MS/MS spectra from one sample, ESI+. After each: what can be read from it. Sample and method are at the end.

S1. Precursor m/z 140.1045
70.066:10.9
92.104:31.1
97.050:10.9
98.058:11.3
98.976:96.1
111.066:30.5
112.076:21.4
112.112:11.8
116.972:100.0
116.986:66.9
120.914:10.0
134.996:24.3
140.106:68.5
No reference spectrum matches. No formula scored well. The spectrum may be mixed. Eluted at 141 s. Energy setting: 30.

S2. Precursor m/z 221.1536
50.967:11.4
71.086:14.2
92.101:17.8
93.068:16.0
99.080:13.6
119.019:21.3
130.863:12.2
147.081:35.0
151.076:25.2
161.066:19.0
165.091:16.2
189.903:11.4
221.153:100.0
The ion is C14H21O2+. Eluted at 73 s. Energy setting: 30.

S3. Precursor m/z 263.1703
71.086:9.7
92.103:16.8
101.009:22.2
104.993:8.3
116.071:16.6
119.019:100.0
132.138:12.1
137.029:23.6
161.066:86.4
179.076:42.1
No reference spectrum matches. No formula scored well. The spectrum may be mixed. Eluted at 88 s. Energy setting: 30.

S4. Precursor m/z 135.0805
62.905:8.1
93.037:42.9
107.049:64.8 C7H7O+ loss of C2H4
107.086:18.6 C8H11+ loss of CO
135.081:100.0 C9H11O+ precursor
Ion C9H11O+, likely [M+H]+ of C9H10O; structure open. Confidence 0.71. Eluted at 63 s. Energy setting: 30.
Possible structures for C9H10O [M+H]+ (probability): 6-methylcyclohepta-1,3,6-triene-1-carbaldehyde, CC1=CC(C=O)=CC=CC1, p=0.08 | 6-cyclopropylcyclohexa-2,4-dien-1-one, O=C1C=CC=CC1C1CC1, p=0.04 | Allyl phenyl ether, C=CCOc1ccccc1, p=0.04 | not listed, p=0.84

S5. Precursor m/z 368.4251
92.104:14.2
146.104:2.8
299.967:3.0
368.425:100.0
Ion formula probably C25H54N+. Eluted at 150 s. Energy setting: 30.

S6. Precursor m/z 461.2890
59.061:38.9
135.081:69.2 C9H11O+
153.972:29.7
209.117:100.0 C12H17O3+
245.189:33.3
292.024:31.9
Ion formula probably C27H41O6+. Another ion of the same compound would help confirm this. Confidence 0.64. Eluted at 84 s. Energy setting: 30.

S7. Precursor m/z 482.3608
57.071:2.7
59.061:3.2
73.089:2.5
85.102:2.7
86.097:10.2 C5H12N+
87.872:2.7
89.060:27.8
92.102:10.3
104.107:100.0 C5H14NO+
119.950:2.8
125.000:5.8 C2H6O4P+
133.086:15.3
182.866:3.0
184.074:16.3 C5H15NO4P+
262.031:2.8
283.176:7.0
303.846:3.0
327.079:3.1
330.374:3.5
383.363:3.1
482.358:16.4 C24H53NO6P+ precursor
Tentatively the lipid LPC O-16:0 (C24H52NO6P, [M+H]+). Confidence 0.66. Eluted at 111 s. Energy setting: 30.

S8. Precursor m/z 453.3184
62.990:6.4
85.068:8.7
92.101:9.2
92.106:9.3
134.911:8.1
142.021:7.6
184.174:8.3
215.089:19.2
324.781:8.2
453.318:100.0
Ion formula probably C24H46NaO6+. Eluted at 76 s. Energy setting: 30.

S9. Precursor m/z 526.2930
54.989:27.3
63.900:29.8
89.060:37.3
92.102:66.1
135.080:92.0 C9H11O+
209.118:100.0 C12H17O3+
251.163:52.5
518.758:40.6
Ion formula probably C27H45NO7P+. The call may need more than this one scan. Confidence 0.74. Eluted at 95 s. Energy setting: 30.

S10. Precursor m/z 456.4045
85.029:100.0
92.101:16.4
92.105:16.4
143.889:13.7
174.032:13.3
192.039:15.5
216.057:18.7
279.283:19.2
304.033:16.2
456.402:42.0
Ion formula probably C27H54NO4+. Eluted at 132 s. Energy setting: 30.

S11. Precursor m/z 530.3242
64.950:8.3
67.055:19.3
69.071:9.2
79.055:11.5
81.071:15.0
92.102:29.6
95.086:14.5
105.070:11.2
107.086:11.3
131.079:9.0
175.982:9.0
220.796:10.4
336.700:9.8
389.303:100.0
The ion is C27H49NO7P+. This scan alone may not settle the call. Eluted at 108 s. Energy setting: 30.

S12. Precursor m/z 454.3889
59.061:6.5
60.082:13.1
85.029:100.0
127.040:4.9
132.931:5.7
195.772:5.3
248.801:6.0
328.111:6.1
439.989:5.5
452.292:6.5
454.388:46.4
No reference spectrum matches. Candidate ion formulas, none certain: C27H52NO4+ 0.48. Eluted at 119 s. Energy setting: 30.

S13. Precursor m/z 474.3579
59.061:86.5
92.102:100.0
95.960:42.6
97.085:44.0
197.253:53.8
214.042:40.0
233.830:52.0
The ion is C29H48NO4+. This scan alone may not settle the call. Some main peaks are unassigned, so the spectrum may be mixed. Eluted at 94 s. Energy setting: 30.

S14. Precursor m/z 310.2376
72.956:36.0
92.072:33.4 C3H10NO2+
107.049:44.4 C7H7O+
147.179:38.4
149.060:64.5 C9H9O2+ loss of C9H23NO
160.914:33.2
181.086:100.0 C10H13O3+ loss of C8H19N
271.064:41.1
Ion formula probably C18H32NO3+. Confidence 0.82. Eluted at 92 s. Energy setting: 30.

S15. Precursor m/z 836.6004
86.097:6.0 C5H12N+
92.102:16.9
92.107:6.0
161.142:5.1
184.073:100.0 C5H15NO4P+
202.257:5.3
218.176:4.5 C11H24NO3+
280.849:5.3
298.162:4.9
Ion formula probably C44H87NO11P+. Another ion of the same compound would help confirm this. Confidence 0.50. Eluted at 137 s. Energy setting: 30.

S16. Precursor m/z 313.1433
91.055:100.0 C7H7+
92.100:14.1
92.105:34.0
113.928:13.2
149.023:68.8 C8H5O3+ loss of C11H16O
305.379:16.5
Tentatively Benzyl butyl phthalate, CCCCOC(=O)c1ccccc1C(=O)OCc1ccccc1 or a related isomer (C19H20O4, [M+H]+). Class: Benzene and substituted derivatives. This scan alone may not settle the call. Confidence 0.56. Eluted at 90 s. Energy setting: 30.
Possible structures for C19H20O4 [M+H]+ (probability): Benzyl butyl phthalate, CCCCOC(=O)c1ccccc1C(=O)OCc1ccccc1, p=0.42 | not listed, p=0.58

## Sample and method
Source: Homo sapiens
Mass spectrometer: Thermo Q Exactive Orbitrap
Sample: method: lipidomics, positive mode; material: cultured CD34+-derived reticulocytes; extract: MeOH:MeCN:H2O (5:3:2)
Study: Complete absence of GLUT1 does not impair human terminal erythroid differentiation
